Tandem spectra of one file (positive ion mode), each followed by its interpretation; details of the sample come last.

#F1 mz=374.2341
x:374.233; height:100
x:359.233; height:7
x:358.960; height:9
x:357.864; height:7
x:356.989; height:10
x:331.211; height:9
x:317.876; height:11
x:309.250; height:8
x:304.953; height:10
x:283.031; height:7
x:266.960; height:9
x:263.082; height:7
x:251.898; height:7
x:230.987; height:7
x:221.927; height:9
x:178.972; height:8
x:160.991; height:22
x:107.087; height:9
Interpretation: By mass alone: 107.087 C8H11+. Retention 286 s.

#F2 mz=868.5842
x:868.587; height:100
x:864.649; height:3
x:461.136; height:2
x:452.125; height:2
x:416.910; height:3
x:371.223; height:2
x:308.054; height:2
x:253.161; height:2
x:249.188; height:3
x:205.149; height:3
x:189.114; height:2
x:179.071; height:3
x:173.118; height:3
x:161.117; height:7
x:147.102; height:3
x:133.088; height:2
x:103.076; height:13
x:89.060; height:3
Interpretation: By mass alone: 89.060 C4H9O2+. Retention 265 s.

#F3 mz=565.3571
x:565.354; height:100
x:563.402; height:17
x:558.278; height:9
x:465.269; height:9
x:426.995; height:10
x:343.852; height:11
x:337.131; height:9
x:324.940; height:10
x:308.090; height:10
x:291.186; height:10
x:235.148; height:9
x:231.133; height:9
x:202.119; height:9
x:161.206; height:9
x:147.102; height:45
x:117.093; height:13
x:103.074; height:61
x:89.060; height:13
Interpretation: By mass alone: 117.093 C6H13O2+, 89.060 C4H9O2+. Retention 260 s.

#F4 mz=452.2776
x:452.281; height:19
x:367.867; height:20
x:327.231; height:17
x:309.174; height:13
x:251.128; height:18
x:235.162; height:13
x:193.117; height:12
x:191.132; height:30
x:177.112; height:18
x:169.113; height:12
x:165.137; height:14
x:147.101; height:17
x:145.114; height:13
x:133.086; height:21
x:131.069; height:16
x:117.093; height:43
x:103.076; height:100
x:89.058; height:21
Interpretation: By mass alone: 117.093 C6H13O2+, 89.058 C4H9O2+. Retention 255 s.

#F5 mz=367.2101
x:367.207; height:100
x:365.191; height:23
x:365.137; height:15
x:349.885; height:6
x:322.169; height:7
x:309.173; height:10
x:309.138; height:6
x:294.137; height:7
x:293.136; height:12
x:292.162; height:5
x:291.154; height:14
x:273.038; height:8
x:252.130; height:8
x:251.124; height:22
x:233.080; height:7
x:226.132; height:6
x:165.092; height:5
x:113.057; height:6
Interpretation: Best ion formula, uncertain: C18H32NaO6+. Another ion of the same compound would help confirm this. Retention 203 s.

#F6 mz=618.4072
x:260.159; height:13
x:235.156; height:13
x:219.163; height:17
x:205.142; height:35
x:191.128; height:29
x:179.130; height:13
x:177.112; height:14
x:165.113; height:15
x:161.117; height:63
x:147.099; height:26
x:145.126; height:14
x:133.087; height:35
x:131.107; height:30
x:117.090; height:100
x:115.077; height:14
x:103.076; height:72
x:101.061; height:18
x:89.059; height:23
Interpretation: By mass alone: 115.077 C6H11O2+, 89.059 C4H9O2+. Retention 357 s.

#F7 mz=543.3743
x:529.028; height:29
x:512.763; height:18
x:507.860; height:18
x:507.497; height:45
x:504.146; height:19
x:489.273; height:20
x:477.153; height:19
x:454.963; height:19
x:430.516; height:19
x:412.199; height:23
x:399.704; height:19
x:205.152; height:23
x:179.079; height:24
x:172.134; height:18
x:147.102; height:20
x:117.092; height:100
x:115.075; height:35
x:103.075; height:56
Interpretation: Unassigned. Retention 257 s.

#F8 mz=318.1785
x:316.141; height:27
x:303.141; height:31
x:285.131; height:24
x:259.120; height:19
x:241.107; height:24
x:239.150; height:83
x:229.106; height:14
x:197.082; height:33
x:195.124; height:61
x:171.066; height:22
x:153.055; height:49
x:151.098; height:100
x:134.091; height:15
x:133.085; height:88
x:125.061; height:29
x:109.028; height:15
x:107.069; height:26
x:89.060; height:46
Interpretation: By mass alone: 125.061 C7H9O2+, 107.069 C4H11O3+, 89.060 C4H9O2+. Retention 162 s.

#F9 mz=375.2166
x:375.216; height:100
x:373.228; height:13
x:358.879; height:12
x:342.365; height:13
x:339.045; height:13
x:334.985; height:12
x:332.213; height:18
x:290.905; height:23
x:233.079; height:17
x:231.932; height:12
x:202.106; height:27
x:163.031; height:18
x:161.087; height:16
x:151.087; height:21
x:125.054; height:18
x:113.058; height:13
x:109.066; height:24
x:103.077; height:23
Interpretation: Precursor loses HNCO to 332.213. By mass alone: 109.066 C7H9O+. Retention 249 s.

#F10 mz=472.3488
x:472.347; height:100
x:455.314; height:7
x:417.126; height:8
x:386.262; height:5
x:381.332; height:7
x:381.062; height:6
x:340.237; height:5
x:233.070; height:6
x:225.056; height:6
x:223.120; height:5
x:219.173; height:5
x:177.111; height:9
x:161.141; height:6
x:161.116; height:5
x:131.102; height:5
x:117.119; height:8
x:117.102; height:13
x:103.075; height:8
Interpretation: By mass alone: 161.141 C6H17N4O+, 117.102 C5H13N2O+. Retention 253 s.

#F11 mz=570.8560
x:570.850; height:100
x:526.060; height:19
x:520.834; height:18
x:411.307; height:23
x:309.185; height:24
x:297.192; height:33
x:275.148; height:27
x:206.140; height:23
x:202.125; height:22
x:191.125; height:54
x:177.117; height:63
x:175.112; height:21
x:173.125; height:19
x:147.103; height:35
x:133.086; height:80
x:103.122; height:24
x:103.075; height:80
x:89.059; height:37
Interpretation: By mass alone: 103.122 C5H15N2+, 89.059 C4H9O2+. Retention 263 s.

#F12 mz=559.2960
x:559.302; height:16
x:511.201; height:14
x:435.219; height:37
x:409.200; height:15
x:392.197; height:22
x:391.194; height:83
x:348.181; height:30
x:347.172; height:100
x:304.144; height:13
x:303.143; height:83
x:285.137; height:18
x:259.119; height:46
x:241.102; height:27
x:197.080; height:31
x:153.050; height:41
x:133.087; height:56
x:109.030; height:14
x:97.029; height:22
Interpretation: No annotation. Retention 157 s.

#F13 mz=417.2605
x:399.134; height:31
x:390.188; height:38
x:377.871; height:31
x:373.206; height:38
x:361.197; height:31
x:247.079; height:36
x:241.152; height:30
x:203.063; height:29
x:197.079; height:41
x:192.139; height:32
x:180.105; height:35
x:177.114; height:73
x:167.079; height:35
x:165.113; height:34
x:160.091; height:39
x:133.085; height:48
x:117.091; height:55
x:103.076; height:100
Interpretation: Precursor loses C4H8 to 361.197. Tentative formulas, best first: C20H37N2O7+ 0.13. Retention 252 s.

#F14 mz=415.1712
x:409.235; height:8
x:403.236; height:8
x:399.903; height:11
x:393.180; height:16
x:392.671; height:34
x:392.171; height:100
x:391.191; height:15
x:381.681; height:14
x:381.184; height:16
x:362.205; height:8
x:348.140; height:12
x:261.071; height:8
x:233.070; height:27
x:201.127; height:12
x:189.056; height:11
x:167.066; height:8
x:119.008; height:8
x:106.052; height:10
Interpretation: Precursor loses H2S to 381.184. Retention 173 s.

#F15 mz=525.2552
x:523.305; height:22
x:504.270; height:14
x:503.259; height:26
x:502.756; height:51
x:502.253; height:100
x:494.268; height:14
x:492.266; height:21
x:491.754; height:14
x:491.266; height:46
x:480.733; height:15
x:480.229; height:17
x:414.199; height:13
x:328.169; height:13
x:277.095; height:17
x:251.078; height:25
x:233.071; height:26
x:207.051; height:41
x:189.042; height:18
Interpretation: Precursor loses H2S to 491.266, CH3NO to 480.229. Retention 204 s.

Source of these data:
Sample origin: Homo sapiens
Acquired on: maXis
Study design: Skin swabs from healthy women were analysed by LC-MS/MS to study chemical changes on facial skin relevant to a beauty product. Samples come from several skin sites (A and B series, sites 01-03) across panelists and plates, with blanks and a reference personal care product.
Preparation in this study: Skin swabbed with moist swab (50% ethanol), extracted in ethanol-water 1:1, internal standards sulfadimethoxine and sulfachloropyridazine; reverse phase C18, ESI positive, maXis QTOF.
Method: C18 reverse phase, ESI positive, maXis
Extract: ethanol-water 1:1
Clinical group: healthy
Material: facial skin swab
Title: Shiseido skin samples
